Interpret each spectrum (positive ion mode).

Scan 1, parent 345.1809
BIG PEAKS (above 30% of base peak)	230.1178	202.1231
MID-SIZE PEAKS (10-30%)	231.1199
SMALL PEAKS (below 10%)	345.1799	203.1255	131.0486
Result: Likely formula C19H24N2O4 ([M+H]+, ion C19H25N2O4+). Retention 229 s.
Ranked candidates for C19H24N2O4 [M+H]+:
- 16% CC(C)C(NC(=O)C=Cc1ccccc1)C(=O)N1CCCC1C(=O)O
- 7% O=C(O)C1CCCN1C(=O)C1CCCN1C(=O)CCc1ccccc1 (in silico)
- 77% none of these

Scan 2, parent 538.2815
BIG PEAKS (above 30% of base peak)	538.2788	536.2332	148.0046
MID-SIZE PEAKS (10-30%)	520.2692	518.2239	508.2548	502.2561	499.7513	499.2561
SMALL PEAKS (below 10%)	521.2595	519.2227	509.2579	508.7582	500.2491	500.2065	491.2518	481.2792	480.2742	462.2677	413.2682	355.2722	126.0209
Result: Losses from the precursor: H2O to 520.2692. Likely formula C26H45NO7S ([M+Na]+, ion C26H45NNaO7S+). Retention 230 s.

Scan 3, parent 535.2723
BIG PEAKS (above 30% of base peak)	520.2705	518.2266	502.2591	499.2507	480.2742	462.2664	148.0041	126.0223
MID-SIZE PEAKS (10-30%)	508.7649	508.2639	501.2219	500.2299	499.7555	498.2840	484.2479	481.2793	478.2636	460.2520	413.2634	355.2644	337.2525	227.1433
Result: Losses from the precursor: 2 H2O to 499.2507. No confident formula. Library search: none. Retention 230 s.

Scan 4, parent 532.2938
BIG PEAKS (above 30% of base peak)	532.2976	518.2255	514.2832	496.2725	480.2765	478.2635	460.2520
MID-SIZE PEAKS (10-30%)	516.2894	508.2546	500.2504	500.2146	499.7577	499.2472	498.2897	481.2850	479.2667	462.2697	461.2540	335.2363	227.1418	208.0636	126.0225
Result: Losses from the precursor: H2O to 514.2832, 2 H2O to 496.2725, 3 H2O to 478.2635. Likely formula C26H45NO8S ([M+H]+, ion C26H46NO8S+). Likely class: Steroids and steroid derivatives. A better scan would help confirm this. Retention 233 s.
Ranked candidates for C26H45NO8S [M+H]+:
- 13% CC(CCC(=O)NCCS(=O)(=O)O)C1CCC2C3C(O)CC4C(O)C(O)CCC4(C)C3CC(O)C12C
- 7% CC(CCC(=O)NCCS(=O)(=O)O)C1CCC2(O)C3C(O)CC4CC(O)CC(O)C4(C)C3CCC12C
- 4% CCC12CCC(O)CC1C(O)C(O)C1C3CCC(C(C)CCC(=O)NCCS(=O)(=O)O)C3C(O)CC12
- 76% none of these

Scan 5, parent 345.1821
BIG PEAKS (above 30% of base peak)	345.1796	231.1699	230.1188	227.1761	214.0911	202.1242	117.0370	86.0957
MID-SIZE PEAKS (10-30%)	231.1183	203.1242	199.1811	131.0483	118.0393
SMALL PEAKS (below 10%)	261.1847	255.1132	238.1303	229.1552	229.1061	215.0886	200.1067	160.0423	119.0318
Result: Best ion formula, uncertain: C19H25N2O4+. A better scan would help confirm this. Retention 234 s.

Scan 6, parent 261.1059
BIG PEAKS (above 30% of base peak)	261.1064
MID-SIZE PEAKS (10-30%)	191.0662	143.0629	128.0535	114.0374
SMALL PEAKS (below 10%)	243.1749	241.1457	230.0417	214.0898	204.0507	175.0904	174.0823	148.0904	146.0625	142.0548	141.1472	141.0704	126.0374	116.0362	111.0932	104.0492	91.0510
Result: By mass alone: 141.0704 C11H9+, 104.0492 C7H6N+. Ranked ion formulas (unconfirmed): C14H17N2OS+ (score 0.34, explains 48%). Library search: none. Retention 236 s.

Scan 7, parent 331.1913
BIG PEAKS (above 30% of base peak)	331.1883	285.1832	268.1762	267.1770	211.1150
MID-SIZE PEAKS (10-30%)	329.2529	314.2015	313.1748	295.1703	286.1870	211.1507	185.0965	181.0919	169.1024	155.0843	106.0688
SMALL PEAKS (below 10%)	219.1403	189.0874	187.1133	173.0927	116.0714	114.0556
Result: Losses from the precursor: 2 H2O to 295.1703. The ion is C20H27O4+. Retention 238 s.

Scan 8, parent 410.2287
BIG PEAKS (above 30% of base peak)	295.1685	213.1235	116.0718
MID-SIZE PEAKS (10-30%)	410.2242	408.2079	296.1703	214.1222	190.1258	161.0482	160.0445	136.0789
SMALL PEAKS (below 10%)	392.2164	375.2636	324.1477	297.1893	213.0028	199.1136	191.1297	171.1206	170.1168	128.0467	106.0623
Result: Best ion formula, uncertain: C20H32N3O6+. Retention 238 s.
Ranked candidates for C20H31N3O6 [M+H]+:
- 19% CC(C)(C)OC(=O)N1CCCC1C(=O)N1CCCC1C(=O)N1CCCC1C(=O)O
- 5% O=CN(O)CC(CC1CCCC1)C(=O)N1CCCC1C(=O)NC(=O)OC1CCC1
- 76% none of these

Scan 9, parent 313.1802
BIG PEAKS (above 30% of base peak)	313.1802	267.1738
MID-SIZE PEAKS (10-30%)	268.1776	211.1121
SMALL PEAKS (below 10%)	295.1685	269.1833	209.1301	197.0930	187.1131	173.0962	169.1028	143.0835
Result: Losses from the precursor: CH2O2 to 267.1738. The ion is C20H25O3+. A better scan would help confirm this. Retention 238 s.

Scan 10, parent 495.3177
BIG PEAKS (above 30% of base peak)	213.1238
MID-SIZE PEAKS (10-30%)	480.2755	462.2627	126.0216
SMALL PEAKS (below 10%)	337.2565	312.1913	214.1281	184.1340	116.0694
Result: Best ion formula, uncertain: C25H43N4O6+. Retention 238 s.

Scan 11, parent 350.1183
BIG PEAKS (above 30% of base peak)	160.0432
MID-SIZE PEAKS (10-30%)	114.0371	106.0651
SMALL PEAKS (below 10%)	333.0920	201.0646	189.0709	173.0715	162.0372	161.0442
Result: Likely Ampicillin, CC1(C)SC2C(NC(=O)C(N)c3ccccc3)C(=O)N2C1C(=O)O or a close isomer (C16H19N3O4S, [M+H]+). Likely class: Lactams. Retention 239 s.
Ranked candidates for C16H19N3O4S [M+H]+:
- 79% Ampicillin, CC1(C)SC2C(NC(=O)C(N)c3ccccc3)C(=O)N2C1C(=O)O
- 21% none of these

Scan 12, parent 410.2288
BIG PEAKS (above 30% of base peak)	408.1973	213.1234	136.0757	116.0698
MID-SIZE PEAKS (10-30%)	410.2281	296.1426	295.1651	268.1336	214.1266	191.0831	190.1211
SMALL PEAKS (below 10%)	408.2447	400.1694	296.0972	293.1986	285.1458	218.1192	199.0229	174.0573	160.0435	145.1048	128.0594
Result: Best ion formula, uncertain: C20H32N3O6+. Retention 239 s.
Ranked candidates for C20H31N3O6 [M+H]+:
- 14% CC(C)(C)OC(=O)N1CCCC1C(=O)N1CCCC1C(=O)N1CCCC1C(=O)O
- 86% none of these

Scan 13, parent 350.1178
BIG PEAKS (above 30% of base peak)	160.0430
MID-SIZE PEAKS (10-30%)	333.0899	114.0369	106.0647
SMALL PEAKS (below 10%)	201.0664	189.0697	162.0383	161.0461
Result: Losses from the precursor: NH3 to 333.0899. Likely Ampicillin, CC1(C)SC2C(NC(=O)C(N)c3ccccc3)C(=O)N2C1C(=O)O or a close isomer (C16H19N3O4S, [M+H]+). Likely class: Lactams. Retention 239 s.
Ranked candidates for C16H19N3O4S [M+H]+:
- 79% Ampicillin, CC1(C)SC2C(NC(=O)C(N)c3ccccc3)C(=O)N2C1C(=O)O
- 21% none of these

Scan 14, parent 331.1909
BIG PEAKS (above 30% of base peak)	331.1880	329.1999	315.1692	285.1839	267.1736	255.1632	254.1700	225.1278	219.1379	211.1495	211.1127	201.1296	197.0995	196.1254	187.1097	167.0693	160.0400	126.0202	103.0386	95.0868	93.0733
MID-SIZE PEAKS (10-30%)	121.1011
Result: Losses from the precursor: CH2O2 + H2O to 267.1736. Likely formula C20H26O4 ([M+H]+, ion C20H27O4+). Retention 240 s.

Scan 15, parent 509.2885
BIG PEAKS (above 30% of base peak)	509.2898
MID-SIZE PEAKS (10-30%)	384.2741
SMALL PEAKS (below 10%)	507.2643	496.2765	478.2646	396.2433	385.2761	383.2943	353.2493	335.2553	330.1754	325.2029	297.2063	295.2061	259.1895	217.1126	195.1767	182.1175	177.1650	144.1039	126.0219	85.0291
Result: Likely formula C23H44N2O8S ([M+H]+, ion C23H45N2O8S+). Retention 241 s.
Ranked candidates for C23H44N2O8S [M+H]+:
- 21% C[N+](C)(C)CC(CC(=O)[O-])OC(=O)CCCCCCCCCCCCC(=O)NCCS(=O)(=O)O (in silico)
- 79% none of these

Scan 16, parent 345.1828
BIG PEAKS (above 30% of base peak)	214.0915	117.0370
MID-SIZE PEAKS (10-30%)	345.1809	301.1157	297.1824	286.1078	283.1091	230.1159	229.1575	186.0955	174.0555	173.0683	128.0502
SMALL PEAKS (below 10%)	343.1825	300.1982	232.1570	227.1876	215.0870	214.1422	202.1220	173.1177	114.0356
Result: Losses from the precursor: C3H9N to 286.1078. Best ion formula, uncertain: C19H25N2O4+. A better scan would help confirm this. Much of the strong signal is not assigned to this ion. Retention 241 s.

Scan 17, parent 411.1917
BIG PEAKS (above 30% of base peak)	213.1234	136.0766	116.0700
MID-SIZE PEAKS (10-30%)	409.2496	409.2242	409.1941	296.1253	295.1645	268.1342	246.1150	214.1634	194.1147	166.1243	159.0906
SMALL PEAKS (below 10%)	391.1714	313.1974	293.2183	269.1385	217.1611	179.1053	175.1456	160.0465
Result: Best ion formula, uncertain: C23H27N2O5+. Retention 241 s.

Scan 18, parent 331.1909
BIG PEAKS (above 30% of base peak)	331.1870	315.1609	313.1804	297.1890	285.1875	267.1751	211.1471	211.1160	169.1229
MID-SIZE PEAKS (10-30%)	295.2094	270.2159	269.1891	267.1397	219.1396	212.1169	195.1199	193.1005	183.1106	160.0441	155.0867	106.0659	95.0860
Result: Losses from the precursor: H2O to 313.1804, CH2O2 + H2O to 267.1751. By mass alone: 169.1229 C10H17O2+, 106.0659 C7H8N+, 95.0860 C7H11+. No confident formula. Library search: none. Retention 241 s.

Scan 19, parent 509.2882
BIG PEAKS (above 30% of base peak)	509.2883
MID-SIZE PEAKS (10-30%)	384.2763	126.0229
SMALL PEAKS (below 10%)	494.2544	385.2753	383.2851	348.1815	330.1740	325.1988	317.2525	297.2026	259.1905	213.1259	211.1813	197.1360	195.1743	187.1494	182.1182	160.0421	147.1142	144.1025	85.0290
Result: Likely formula C23H44N2O8S ([M+H]+, ion C23H45N2O8S+). Retention 242 s.
Ranked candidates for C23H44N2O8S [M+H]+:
- 21% C[N+](C)(C)CC(CC(=O)[O-])OC(=O)CCCCCCCCCCCCC(=O)NCCS(=O)(=O)O (in silico)
- 79% none of these

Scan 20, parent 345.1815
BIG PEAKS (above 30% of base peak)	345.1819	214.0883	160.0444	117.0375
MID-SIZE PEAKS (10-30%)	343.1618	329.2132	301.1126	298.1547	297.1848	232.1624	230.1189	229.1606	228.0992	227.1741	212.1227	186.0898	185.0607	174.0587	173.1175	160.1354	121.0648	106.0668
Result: Best ion formula, uncertain: C19H25N2O4+. A better scan would help confirm this. Much of the strong signal is not assigned to this ion. Retention 242 s.

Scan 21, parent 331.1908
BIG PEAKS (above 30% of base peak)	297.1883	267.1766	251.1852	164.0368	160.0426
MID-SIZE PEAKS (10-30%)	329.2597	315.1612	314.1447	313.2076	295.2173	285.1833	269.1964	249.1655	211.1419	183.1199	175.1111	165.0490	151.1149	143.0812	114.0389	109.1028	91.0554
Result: By mass alone: 143.0812 C6H11N2O2+. No confident formula. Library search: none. Retention 242 s.

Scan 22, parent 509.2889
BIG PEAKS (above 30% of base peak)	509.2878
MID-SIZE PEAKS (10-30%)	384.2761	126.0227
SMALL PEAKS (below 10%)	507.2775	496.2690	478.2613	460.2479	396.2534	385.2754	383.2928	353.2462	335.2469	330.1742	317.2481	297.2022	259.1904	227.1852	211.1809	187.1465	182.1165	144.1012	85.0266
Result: Likely formula C23H44N2O8S ([M+H]+, ion C23H45N2O8S+). Retention 243 s.
Ranked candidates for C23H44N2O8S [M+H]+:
- 21% C[N+](C)(C)CC(CC(=O)[O-])OC(=O)CCCCCCCCCCCCC(=O)NCCS(=O)(=O)O (in silico)
- 79% none of these

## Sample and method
Sample origin: Mus musculus
Acquired on: maXis
Preparation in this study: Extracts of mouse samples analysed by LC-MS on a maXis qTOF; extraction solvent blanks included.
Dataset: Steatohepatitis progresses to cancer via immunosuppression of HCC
